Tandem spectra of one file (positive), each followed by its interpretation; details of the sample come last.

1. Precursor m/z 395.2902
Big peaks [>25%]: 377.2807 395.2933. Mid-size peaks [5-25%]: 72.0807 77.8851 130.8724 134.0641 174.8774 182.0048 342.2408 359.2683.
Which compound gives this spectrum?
Ranked ion formulas (unconfirmed): C22H39N2O4+ (40% of fragment height). The first would be C22H38N2O4 as [M+H]+. If C22H39N2O4+: peaks explained: 377.2807 C22H37N2O3+, 72.0807 C4H10N+. Neutral losses: H2O to 377.2807, 2 H2O to 359.2683. Elutes at 10.9 min. Energy setting: 30.

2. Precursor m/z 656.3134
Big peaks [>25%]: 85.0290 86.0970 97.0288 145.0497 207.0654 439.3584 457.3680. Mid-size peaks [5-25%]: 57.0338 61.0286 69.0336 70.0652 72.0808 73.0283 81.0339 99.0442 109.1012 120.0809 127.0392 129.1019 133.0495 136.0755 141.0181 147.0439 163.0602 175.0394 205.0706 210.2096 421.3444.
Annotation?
Ion formula probably C28H50NO16+. (p = 0.57) The spectrum may be mixed. Elutes at 10.9 min. Energy setting: 30.
Fragment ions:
57.0338 C3H5O+
61.0286 C2H5O2+
69.0336 C4H5O+
73.0283 C3H5O2+
81.0339 C5H5O+
85.0290 C4H5O2+
97.0288 C5H5O2+
99.0442 C5H7O2+
109.1012 C8H13+
127.0392 C6H7O3+
133.0495 C5H9O4+
141.0181 C6H5O4+
145.0497 C6H9O4+
147.0439 C9H7O2+
163.0602 C6H11O5+
175.0394 C10H7O3+
205.0706 C8H13O6+
207.0654 C11H11O4+

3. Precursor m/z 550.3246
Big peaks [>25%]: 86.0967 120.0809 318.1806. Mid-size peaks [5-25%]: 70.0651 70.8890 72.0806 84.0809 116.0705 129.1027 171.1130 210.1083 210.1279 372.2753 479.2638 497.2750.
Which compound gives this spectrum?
Ranked ion formulas (unconfirmed): C27H44N5O7+ (96% of fragment height). Low-mass fragments fit 171.1130 C8H15N2O2+, 129.1027 C6H13N2O+, 120.0809 C8H10N+, 116.0705 C5H10NO2+, 86.0967 C5H12N+, 84.0809 C5H10N+, 72.0806 C4H10N+, 70.0651 C4H8N+. Commonly read as 120.0809 (phenylalanine immonium), 86.0967 (leucine or isoleucine immonium), 70.0651 (proline immonium), though other structures fit. Elutes at 10.9 min. Energy setting: 30.

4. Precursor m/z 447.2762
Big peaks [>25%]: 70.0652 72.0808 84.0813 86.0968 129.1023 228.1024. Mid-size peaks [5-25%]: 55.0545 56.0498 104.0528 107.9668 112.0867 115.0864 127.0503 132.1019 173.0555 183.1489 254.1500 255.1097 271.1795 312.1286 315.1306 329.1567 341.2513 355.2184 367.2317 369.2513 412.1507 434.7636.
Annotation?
Low-mass fragments fit 173.0555 C6H9N2O4+, 132.1019 C6H14NO2+, 129.1023 C6H13N2O+, 127.0503 C5H7N2O2+, 115.0864 C5H11N2O+, 112.0867 C5H10N3+, 86.0968 C5H12N+, 84.0813 C5H10N+, 72.0808 C4H10N+, 70.0652 C4H8N+, 56.0498 C3H6N+, 55.0545 C4H7+. Commonly read as 86.0968 (leucine or isoleucine immonium), 84.0813 (lysine or pipecolate immonium), 70.0652 (proline immonium), though other structures fit. Elutes at 10.9 min. Energy setting: 30.

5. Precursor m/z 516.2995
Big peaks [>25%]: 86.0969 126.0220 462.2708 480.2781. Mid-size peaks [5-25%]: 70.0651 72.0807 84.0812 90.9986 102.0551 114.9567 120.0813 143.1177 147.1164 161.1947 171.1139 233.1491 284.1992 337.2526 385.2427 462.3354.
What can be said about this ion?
Neutral losses: 2 H2O to 480.2781. Low-mass fragments fit 143.1177 C7H15N2O+, 120.0813 C8H10N+, 102.0551 C4H8NO2+, 86.0969 C5H12N+, 84.0812 C5H10N+, 72.0807 C4H10N+, 70.0651 C4H8N+. Commonly read as 86.0969 (leucine or isoleucine immonium), though other structures fit. Elutes at 10.9 min. Energy setting: 30.

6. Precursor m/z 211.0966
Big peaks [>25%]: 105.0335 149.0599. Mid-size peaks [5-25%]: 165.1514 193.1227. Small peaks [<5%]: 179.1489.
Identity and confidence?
The ion is C11H15O4+. This scan alone may not settle the call. (p = 0.95). Elutes at 10.9 min. Energy setting: 30.
Fragment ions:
105.0335 C7H5O+
149.0599 C9H9O2+ loss of C2H6O2
Chance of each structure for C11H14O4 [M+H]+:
2-(2-Hydroxyethoxy)ethyl benzoate, O=C(OCCOCCO)c1ccccc1 (0.39)
2-(methoxymethoxy)ethyl benzoate, COCOCCOC(=O)c1ccccc1 (0.03)
something else (0.58)

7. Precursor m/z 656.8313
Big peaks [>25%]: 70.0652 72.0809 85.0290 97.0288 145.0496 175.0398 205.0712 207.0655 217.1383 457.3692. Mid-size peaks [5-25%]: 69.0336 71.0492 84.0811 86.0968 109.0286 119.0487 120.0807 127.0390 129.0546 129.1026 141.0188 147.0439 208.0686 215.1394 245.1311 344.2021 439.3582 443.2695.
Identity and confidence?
Low-mass fragments fit 145.0496 C6H9O4+, 141.0188 C6H5O4+, 129.1026 C6H13N2O+, 129.0546 C6H9O3+, 127.0390 C6H7O3+, 120.0807 C8H10N+, 119.0487 C8H7O+, 109.0286 C6H5O2+, 97.0288 C5H5O2+, 86.0968 C5H12N+, 85.0290 C4H5O2+, 84.0811 C5H10N+, 72.0809 C4H10N+, 71.0492 C4H7O+, 70.0652 C4H8N+, 69.0336 C4H5O+. Commonly read as 86.0968 (leucine or isoleucine immonium), 70.0652 (proline immonium), though other structures fit. The spectrum may be mixed. Elutes at 11.0 min. Energy setting: 30.

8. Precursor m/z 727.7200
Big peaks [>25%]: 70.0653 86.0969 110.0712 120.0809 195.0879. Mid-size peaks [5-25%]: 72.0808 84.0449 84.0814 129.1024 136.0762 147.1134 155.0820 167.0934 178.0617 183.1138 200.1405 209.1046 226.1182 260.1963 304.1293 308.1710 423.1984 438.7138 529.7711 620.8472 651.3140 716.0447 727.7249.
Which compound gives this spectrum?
Low-mass fragments fit 155.0820 C7H11N2O2+, 147.1134 C6H15N2O2+, 136.0762 C8H10NO+, 129.1024 C6H13N2O+, 120.0809 C8H10N+, 110.0712 C5H8N3+, 86.0969 C5H12N+, 84.0449 C4H6NO+, 72.0808 C4H10N+, 70.0653 C4H8N+. Commonly read as 120.0809 (phenylalanine immonium), 110.0712 (histidine immonium), 86.0969 (leucine or isoleucine immonium), though other structures fit. The spectrum may be mixed. Elutes at 11.0 min. Energy setting: 30.

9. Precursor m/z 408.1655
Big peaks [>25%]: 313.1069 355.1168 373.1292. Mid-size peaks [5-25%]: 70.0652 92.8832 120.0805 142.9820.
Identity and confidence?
Ion C20H26NO8+, likely [M+NH4]+ of C20H22O8; structure open. (p = 0.93). Elutes at 11.0 min. Energy setting: 30.
Fragment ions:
142.9820 CH3O8+
313.1069 C18H17O5+ loss of C2H9NO3
373.1292 C20H21O7+ loss of H2O + NH3
Chance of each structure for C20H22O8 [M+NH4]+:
COc1cc(CCC(=O)O)cc(-c2cc(CCC(=O)O)cc(OC)c2O)c1O (0.18)
something else (0.82)

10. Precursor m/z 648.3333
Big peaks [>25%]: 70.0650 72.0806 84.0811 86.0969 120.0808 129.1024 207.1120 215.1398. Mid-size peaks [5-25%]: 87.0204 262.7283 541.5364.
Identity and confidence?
Low-mass fragments fit 129.1024 C6H13N2O+, 120.0808 C8H10N+, 86.0969 C5H12N+, 84.0811 C5H10N+, 72.0806 C4H10N+, 70.0650 C4H8N+. Commonly read as 120.0808 (phenylalanine immonium), 86.0969 (leucine or isoleucine immonium), 84.0811 (lysine or pipecolate immonium), though other structures fit. Elutes at 11.1 min. Energy setting: 30.

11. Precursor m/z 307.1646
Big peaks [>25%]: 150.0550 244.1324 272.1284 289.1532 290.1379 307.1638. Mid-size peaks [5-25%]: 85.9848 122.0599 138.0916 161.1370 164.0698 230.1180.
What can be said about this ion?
The ion is C16H23N2O4+. Elutes at 11.1 min. Energy setting: 30.

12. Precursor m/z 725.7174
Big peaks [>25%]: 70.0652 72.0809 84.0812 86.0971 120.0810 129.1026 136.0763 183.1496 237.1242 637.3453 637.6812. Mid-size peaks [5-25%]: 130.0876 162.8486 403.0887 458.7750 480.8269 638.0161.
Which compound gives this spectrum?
Low-mass fragments fit 136.0763 C8H10NO+, 129.1026 C6H13N2O+, 120.0810 C8H10N+, 84.0812 C5H10N+, 72.0809 C4H10N+, 70.0652 C4H8N+. Commonly read as 136.0763 (tyrosine immonium), 120.0810 (phenylalanine immonium), 84.0812 (lysine or pipecolate immonium), though other structures fit. Elutes at 11.1 min. Energy setting: 30.

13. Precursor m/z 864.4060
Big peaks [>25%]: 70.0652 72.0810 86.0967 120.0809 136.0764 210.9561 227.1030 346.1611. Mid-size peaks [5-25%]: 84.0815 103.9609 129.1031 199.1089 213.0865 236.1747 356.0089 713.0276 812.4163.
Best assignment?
Low-mass fragments fit 136.0764 C8H10NO+, 120.0809 C8H10N+, 86.0967 C5H12N+, 72.0810 C4H10N+, 70.0652 C4H8N+. Commonly read as 136.0764 (tyrosine immonium), 120.0809 (phenylalanine immonium), 86.0967 (leucine or isoleucine immonium), though other structures fit. Elutes at 11.1 min. Energy setting: 30.

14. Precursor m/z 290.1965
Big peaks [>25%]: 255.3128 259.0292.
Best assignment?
Ion formula probably C14H28NO5+. Another ion of the same compound would help confirm this. Elutes at 11.1 min. Energy setting: 30.

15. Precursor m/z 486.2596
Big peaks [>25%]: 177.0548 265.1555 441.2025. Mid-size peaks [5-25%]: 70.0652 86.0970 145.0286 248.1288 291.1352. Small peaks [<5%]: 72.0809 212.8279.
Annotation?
Ranked ion formulas (unconfirmed): C26H36N3O6+ (89% of fragment height). Neutral losses: C2H7N to 441.2025. Low-mass fragments fit 86.0970 C5H12N+, 70.0652 C4H8N+. Elutes at 11.1 min. Energy setting: 30.

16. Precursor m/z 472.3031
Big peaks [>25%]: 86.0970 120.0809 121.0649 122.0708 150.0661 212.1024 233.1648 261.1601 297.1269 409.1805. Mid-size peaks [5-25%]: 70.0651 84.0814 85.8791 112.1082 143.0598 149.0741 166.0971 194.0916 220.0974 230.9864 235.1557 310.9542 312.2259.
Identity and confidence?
Low-mass fragments fit 166.0971 C8H12N3O+, 121.0649 C8H9O+, 120.0809 C8H10N+, 86.0970 C5H12N+, 84.0814 C5H10N+, 70.0651 C4H8N+. Commonly read as 120.0809 (phenylalanine immonium), 86.0970 (leucine or isoleucine immonium), 84.0814 (lysine or pipecolate immonium), though other structures fit. Elutes at 11.1 min. Energy setting: 30.

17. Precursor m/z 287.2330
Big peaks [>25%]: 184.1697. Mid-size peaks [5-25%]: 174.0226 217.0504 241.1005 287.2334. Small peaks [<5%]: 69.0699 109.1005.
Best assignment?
Ion formula probably C15H31N2O3+. Class: Carboxylic acids and derivatives. (p = 0.74). Elutes at 11.1 min. Energy setting: 30.
Fragment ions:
69.0699 C5H9+
109.1005 C8H13+
184.1697 C11H22NO+
287.2334 C15H31N2O3+ (precursor)
Chance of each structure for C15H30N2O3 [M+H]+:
carboxymethyl-dimethyl-[3-(octanoylamino)propyl]azanium, CCCCCCCC(=O)NCCC[N+](C)(C)CC(=O)[O-] (0.20)
something else (0.80)

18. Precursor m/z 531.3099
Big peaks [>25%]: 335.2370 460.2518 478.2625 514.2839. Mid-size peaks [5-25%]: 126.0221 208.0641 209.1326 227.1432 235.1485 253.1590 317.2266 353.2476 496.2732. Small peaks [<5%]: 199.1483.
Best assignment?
Ion C26H47N2O7S+, likely [M+NH4]+ of C26H43NO7S; structure open. Class: Steroids and steroid derivatives. (p = 0.98). Elutes at 11.2 min. Energy setting: 30.
Fragment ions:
126.0221 C2H8NO3S+
199.1483 C15H19+
208.0641 C7H14NO4S+
227.1432 C16H19O+
460.2518 C26H38NO4S+ loss of H9NO3
478.2625 C26H40NO5S+ loss of 2 H2O + NH3
496.2732 C26H42NO6S+ loss of H2O + NH3
514.2839 C26H44NO7S+ loss of NH3
Chance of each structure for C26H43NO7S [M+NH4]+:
7-oxo-taurodeoxycholate, CC(CCC(=O)NCCS(=O)(=O)O)C1CCC2C3C(=O)CC4CC(O)CCC4(C)C3CC(O)C12C (0.30)
something else (0.70)

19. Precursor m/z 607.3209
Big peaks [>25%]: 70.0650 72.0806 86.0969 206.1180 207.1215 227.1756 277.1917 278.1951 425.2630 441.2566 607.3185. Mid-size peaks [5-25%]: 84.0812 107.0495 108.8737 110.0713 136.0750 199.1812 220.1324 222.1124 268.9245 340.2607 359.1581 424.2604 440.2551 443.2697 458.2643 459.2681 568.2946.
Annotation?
Low-mass fragments fit 110.0713 C5H8N3+, 107.0495 C7H7O+, 86.0969 C5H12N+, 84.0812 C5H10N+, 72.0806 C4H10N+, 70.0650 C4H8N+. Commonly read as 86.0969 (leucine or isoleucine immonium), 70.0650 (proline immonium), though other structures fit. Elutes at 11.2 min. Energy setting: 30.

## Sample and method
Instrument: Thermo Q Exactive Orbitrap
Preparation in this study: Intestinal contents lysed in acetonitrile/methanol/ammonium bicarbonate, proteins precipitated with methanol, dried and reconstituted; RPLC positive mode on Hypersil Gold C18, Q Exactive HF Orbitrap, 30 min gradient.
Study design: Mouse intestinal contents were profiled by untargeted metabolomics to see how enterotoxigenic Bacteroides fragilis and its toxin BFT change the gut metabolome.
Run type: pooled QC
This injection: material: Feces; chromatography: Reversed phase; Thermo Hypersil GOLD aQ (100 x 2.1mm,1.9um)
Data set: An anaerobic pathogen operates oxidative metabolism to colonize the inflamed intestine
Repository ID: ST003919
